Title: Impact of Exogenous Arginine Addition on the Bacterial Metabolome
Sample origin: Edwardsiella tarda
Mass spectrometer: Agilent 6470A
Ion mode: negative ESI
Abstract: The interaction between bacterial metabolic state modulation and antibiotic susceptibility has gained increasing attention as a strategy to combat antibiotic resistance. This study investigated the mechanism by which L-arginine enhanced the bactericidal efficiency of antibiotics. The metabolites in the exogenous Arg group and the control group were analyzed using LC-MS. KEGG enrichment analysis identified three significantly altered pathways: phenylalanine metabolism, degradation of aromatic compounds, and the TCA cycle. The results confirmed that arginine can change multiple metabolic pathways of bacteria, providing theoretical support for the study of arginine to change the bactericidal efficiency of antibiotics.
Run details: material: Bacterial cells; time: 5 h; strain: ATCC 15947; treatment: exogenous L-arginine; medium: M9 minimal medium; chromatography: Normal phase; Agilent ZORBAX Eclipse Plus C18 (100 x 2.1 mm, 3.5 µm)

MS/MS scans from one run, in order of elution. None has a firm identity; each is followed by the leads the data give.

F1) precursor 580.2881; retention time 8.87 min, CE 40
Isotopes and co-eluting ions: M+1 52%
78.9581 <753> [O3P-]
152.9947 <1000> [C3H6O5P-]
217.8138 <290>
217.8524 <667>
217.8925 <192>
217.9690 <183> [C2H5NO9P-]
224.8580 <174>
253.2172 <287> [C16H29O2-]
267.2316 <833> [C17H31O2-]
407.2228 <472>
444.1082 <157>
Annotation: Likely formula C26H48NO11P ([M-H]-, ion C26H47NO11P-). Class: Glycerophospholipids. This scan alone may not settle the call. Estimated probability 0.87.

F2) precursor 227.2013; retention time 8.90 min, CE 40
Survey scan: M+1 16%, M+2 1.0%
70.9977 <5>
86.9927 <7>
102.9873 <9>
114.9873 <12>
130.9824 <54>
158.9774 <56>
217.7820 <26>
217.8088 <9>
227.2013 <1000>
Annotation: Ion formula probably C14H27O2-. This scan alone may not settle the call.

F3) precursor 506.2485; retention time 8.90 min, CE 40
50.0650 <74>
78.9576 <463> [O3P-]
140.0106 <91> [C2H7NO4P-]
152.9945 <507> [C3H6O5P-]
196.0383 <136>
241.2170 <1000> [C15H29O2-]
253.2168 <441> [C16H29O2-]
254.2205 <170>
267.2331 <552> [C17H31O2-]
268.2379 <196>
438.2631 <633>
Annotation: Ion formula probably C23H41NO9P-. Another ion of the same compound would help confirm this. Estimated probability 0.55. The spectrum may be mixed.

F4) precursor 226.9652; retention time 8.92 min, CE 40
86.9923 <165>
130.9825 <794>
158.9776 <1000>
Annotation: Likely inorganic or metal-containing ion. Estimated probability 0.80. The spectrum may be mixed.

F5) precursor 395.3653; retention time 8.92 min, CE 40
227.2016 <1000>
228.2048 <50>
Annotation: Formula candidates: C24H47N2O2- (score 0.13, explains 56%). The spectrum may be mixed.

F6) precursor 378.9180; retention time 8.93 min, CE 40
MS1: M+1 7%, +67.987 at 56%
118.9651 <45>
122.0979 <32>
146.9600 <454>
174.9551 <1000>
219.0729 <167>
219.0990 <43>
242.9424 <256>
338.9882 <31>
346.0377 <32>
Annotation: Likely inorganic or metal-containing ion. Estimated probability 0.80.

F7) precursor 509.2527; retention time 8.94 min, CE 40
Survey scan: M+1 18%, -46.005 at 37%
60.0712 <107>
65.9280 <92>
78.9579 <189> [O3P-]
146.9590 <84>
152.9949 <253> [C3H6O5P-]
174.9550 <178>
219.1305 <822>
233.9066 <96>
253.2174 <1000> [C16H29O2-]
284.8951 <91>
304.9144 <153>
499.9256 <99>
509.2495 <560> [precursor]
Annotation: Ion formula probably C23H42O10P-. Another ion of the same compound would help confirm this. Estimated probability 0.74.

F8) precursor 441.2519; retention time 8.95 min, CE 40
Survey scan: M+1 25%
79.9559 <75>
96.9589 <499> [HO4S-]
118.9333 <21>
174.9547 <30> [CH3O8S-]
234.2923 <23>
254.9862 <29>
269.7645 <26>
297.3213 <27>
423.8083 <31>
433.2191 <25>
441.2524 <1000> [precursor]
Annotation: [M-H]- of C20H42O8S; a weak lead is CCCCCCCCCCCCOCCOCCOCCOCCOS(=O)(=O)O or something close to it. Estimated probability 0.56.
Chance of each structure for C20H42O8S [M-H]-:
CCCCCCCCCCCCOCCOCCOCCOCCOS(=O)(=O)O (0.56)
other (0.44)

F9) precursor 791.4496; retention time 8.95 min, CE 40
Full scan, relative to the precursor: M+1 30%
100.8539 <75>
108.8592 <72>
149.8446 <70>
149.8580 <68>
227.2007 <1000> [C14H27O2-]
395.2198 <396>
670.4144 <81>
741.2033 <95>
Annotation: Ion formula probably C36H73O14P2-. Another ion of the same compound would help confirm this. Estimated probability 0.88.

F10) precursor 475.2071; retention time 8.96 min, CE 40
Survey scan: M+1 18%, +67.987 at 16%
53.0086 <35>
78.9578 <418> [O3P-]
96.9688 <42> [H2O4P-]
100.0047 <37>
152.9948 <1000>
171.0052 <58>
218.1245 <223>
218.1516 <192>
239.2981 <41>
407.2199 <389>
424.4507 <42>
Annotation: A weak lead: LPA 16:1, C19H37O7P, [M-H+HCOONa]-. Another ion of the same compound would help confirm this. Estimated probability 0.52.

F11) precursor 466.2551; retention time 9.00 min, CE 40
78.9578 <67> [O3P-]
227.2011 <67> [C14H27O2-]
267.2331 <574> [C17H31O2- (C4H10NO6P lost)]
268.2365 <606>
269.2394 <1000>
Annotation: A weak lead: PE 16:0, C21H42NO8P, [M-H]-. Estimated probability 0.64. The spectrum may be mixed.

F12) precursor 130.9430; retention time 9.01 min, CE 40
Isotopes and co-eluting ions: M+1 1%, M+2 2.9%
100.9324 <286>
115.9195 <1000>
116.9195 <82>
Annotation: Likely inorganic or metal-containing ion. Estimated probability 0.80.

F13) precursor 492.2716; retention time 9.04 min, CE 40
78.9576 <69> [O3P-]
152.9947 <54> [C3H6O5P-]
227.2018 <34>
253.2170 <1000> [C16H29O2-]
267.2328 <57> [C17H31O2-]
492.2725 <329> [precursor]
Annotation: Probably PE 18:1, C23H44NO8P, as [M-H]-. Estimated probability 0.88.

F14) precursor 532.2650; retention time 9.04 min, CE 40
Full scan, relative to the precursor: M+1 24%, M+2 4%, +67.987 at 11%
78.9578 <39>
214.0483 <32>
267.2329 <1000> [C17H31O2-]
464.2777 <453>
Annotation: Probably LPE 17:1, C22H44NO7P, as [M-H+HCOONa]-. Another ion of the same compound would help confirm this. Estimated probability 0.82.

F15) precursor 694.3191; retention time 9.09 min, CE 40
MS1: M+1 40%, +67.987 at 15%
78.9579 <1000> [O3P-]
96.9684 <92> [H2O4P-]
152.9946 <846>
192.9880 <378>
196.0372 <196>
208.0373 <173>
248.0282 <88>
267.2324 <344> [C17H31O2-]
272.0312 <118>
290.0412 <177>
464.2810 <83>
498.2635 <115>
540.2716 <232>
558.2828 <624>
Annotation: Ion formula probably C29H54NNaO14P-. Another ion of the same compound would help confirm this. Estimated probability 0.69.

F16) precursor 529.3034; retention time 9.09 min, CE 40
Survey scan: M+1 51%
78.9577 <38>
79.9560 <67>
96.9587 <590> [HO4S-]
133.9265 <39>
218.0816 <163>
218.1217 <67>
224.8461 <80>
224.8676 <47>
239.9677 <36>
243.9059 <41>
248.1458 <46>
529.3048 <1000> [precursor]
Annotation: Likely formula C24H50O10S ([M-H]-, ion C24H49O10S-). This scan alone may not settle the call. Estimated probability 0.90.
Chance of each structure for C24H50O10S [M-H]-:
CCCCCCCCCCCCOCCOCCOCCOCCOCCOCCOS(=O)(=O)O (0.43)
other (0.57)

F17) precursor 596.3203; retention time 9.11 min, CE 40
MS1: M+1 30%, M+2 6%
78.9578 <221> [O3P-]
140.0108 <48> [C2H7NO4P-]
152.9947 <184> [C3H6O5P-]
196.0373 <134>
217.8354 <96>
267.2328 <1000> [C17H31O2-]
268.0588 <48>
268.2354 <36>
464.2775 <342> [C22H43NO7P- (C5H8O4 lost)]
596.3203 <440> [precursor]
Annotation: Likely formula C27H52NO11P ([M-H]-, ion C27H51NO11P-). Estimated probability 0.74.

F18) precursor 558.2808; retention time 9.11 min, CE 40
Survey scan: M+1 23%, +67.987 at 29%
78.9578 <1000> [O3P-]
96.9681 <133> [H2O4P-]
152.9947 <713>
192.9875 <275>
196.0371 <57>
208.0372 <79>
217.9123 <73>
217.9494 <203>
267.2321 <95> [C17H31O2-]
272.0302 <92>
290.0415 <156>
443.2176 <109>
498.2605 <111>
540.2708 <173> [C25H44NNaO8P- (H2O lost)]
Annotation: Probably LPS 19:1, C25H48NO9P, as [M+Na-2H]-. Another ion of the same compound would help confirm this. Estimated probability 0.82.

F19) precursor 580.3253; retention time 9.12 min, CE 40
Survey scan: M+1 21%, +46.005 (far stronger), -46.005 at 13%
76.0339 <32>
78.9578 <188> [O3P-]
107.9355 <34>
152.9946 <237> [C3H6O5P-]
196.0375 <93>
267.2325 <1000> [C17H31O2-]
267.9422 <38>
268.2363 <35>
338.0326 <35>
447.7283 <35>
464.2765 <250> [C22H43NO7P- (C5H8O3 lost)]
506.2956 <36>
521.8608 <33>
580.3260 <460> [precursor]
Annotation: Ion formula probably C27H51NO10P-. Estimated probability 0.78.

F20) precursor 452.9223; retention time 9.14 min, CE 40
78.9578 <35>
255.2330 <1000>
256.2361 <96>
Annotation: Likely inorganic or metal-containing ion. This scan alone may not settle the call. Estimated probability 0.78. The spectrum may be mixed.

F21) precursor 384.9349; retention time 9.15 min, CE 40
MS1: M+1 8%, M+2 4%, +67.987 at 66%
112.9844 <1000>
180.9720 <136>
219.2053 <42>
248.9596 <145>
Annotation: Probably not a sample metabolite as such: salt cluster ion, C6O6F9Na2-. Estimated probability 0.96.

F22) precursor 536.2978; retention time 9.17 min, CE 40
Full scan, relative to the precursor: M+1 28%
78.9577 <500> [O3P-]
96.9687 <32>
152.9947 <1000> [C3H6O5P-]
196.0372 <89>
217.7747 <290>
267.2326 <588> [C17H31O2-]
268.0591 <55>
407.2183 <122> [C19H36O7P- (C6H11NO2 lost)]
464.2779 <38>
536.3002 <547> [precursor]
Annotation: Probably LPS 19:1, C25H48NO9P, as [M-H]-. Estimated probability 0.87.

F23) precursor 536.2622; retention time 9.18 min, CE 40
78.9578 <493> [O3P-]
96.9683 <59> [H2O4P-]
140.0112 <40> [C2H7NO4P-]
152.9948 <1000> [C3H6O5P-]
196.0367 <60>
267.2327 <483> [C17H31O2-]
268.0597 <61>
407.2195 <99> [C19H36O7P- (C5H7NO3 lost)]
464.2768 <44> [C22H43NO7P- (C2O3 lost)]
Annotation: Probably PS 18:1, C24H44NO10P, as [M-H]-. Estimated probability 0.87. The spectrum may be mixed.

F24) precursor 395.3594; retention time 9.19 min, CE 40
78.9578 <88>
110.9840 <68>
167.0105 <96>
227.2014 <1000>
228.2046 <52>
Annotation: Formula candidates: C24H47N2O2- (score 0.14, explains 42%). The spectrum may be mixed.

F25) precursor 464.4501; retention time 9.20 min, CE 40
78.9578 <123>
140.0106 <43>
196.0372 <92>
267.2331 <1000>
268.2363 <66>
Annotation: Formula candidates: C30H58NO2- (score 0.43, explains 66%). The spectrum may be mixed.

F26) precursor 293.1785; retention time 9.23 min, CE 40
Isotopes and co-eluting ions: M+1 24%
96.9589 <774> [HO4S- (C14H28 lost)]
293.1792 <1000> [precursor]
Annotation: [M-H]- of C14H30O4S; a weak lead is Myristyl sulfate, CCCCCCCCCCCCCCOS(=O)(=O)O or something close to it. Estimated probability 0.57.
Chance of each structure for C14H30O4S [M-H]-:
Myristyl sulfate, CCCCCCCCCCCCCCOS(=O)(=O)O (0.57)
sodium-tetradecyl-sulfate, CCCCC(CC)CCC(CC(C)C)OS(=O)(=O)O (0.23)
other (0.20)

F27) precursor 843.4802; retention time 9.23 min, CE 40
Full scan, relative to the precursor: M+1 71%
253.2169 <1000> [C16H29O2-]
254.2209 <31>
421.2360 <469>
Annotation: Ion formula probably C40H77O14P2-. Another ion of the same compound would help confirm this. Estimated probability 0.68.

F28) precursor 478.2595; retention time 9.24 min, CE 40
78.9578 <184> [O3P-]
152.9947 <55> [C3H6O5P-]
154.0263 <36>
210.0531 <87>
253.2169 <173> [C16H29O2-]
267.2329 <1000> [C17H31O2-]
268.2360 <48>
Annotation: Likely formula C22H42NO8P ([M-H]-, ion C22H41NO8P-). This scan alone may not settle the call. Estimated probability 0.75. The spectrum may be mixed.
Chance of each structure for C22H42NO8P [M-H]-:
CCCCCCC=CCCCCCCCC(=O)OCCCOP(=O)(O)OCC(N)C(=O)O (0.06)
CCCCCCC=CCCCCCCCC(=O)OCC(O)COP(=O)(O)OCCNC=O (in silico) (0.03)
CCCCCC=CCCCCCCCC(=O)NCCOP(=O)(O)OCC(O)COC(C)=O (0.03)
CCCCC=CCCCCCCCC(=O)NCCOP(=O)(O)OCC(O)COC(=O)CC (0.03)
other (0.85)

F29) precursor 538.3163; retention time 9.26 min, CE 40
78.9578 <155> [O3P-]
152.9952 <166> [C3H6O5P-]
238.0486 <52>
267.2326 <1000> [C17H31O2-]
399.0952 <31>
506.2881 <610> [C24H45NO8P- (CH4O lost)]
507.2961 <33>
Annotation: Ion formula probably C25H49NO9P-. Another ion of the same compound would help confirm this. Estimated probability 0.80.
